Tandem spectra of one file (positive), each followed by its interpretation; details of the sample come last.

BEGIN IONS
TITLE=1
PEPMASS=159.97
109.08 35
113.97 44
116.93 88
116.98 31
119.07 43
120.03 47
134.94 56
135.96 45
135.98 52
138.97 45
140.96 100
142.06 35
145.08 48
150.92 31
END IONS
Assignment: Reads as inorganic or metal-containing ion. Retention time: 821 s.

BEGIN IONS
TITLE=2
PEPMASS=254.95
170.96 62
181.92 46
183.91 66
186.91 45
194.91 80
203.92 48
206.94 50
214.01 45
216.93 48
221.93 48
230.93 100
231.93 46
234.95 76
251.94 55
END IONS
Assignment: Reads as inorganic or metal-containing ion. Retention time: 822 s.

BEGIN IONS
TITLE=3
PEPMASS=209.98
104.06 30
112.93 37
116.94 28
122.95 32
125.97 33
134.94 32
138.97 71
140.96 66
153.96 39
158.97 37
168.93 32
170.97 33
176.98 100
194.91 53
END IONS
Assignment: Reads as inorganic or metal-containing ion. Retention time: 815 s.

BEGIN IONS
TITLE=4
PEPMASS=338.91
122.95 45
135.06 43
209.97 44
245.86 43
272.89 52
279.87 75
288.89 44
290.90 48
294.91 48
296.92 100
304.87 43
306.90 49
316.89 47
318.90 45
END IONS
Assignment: Reads as inorganic or metal-containing ion. Retention time: 818 s.

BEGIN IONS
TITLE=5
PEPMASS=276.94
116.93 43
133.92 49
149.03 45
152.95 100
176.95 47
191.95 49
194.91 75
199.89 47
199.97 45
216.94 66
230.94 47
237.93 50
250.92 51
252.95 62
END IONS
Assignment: Reads as inorganic or metal-containing ion. Retention time: 816 s.

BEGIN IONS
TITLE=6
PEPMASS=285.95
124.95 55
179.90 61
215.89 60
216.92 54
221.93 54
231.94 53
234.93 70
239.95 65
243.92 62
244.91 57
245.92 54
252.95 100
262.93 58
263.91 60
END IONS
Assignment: Reads as inorganic or metal-containing ion. Retention time: 815 s.

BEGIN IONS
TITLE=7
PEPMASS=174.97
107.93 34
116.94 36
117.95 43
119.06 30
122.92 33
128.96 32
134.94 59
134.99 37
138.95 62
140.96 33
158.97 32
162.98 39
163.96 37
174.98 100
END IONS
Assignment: Reads as inorganic or metal-containing ion. Retention time: 817 s.

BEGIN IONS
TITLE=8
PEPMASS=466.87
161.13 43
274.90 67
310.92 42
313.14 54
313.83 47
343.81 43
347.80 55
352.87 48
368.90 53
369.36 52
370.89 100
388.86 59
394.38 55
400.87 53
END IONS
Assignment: Reads as inorganic or metal-containing ion. Retention time: 821 s.

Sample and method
Source: Homo sapiens
Acquired on: maXis
Clinical group: cystic fibrosis
Method: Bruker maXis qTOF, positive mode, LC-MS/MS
Material: sputum
Extract: ethyl acetate then methanol
Project: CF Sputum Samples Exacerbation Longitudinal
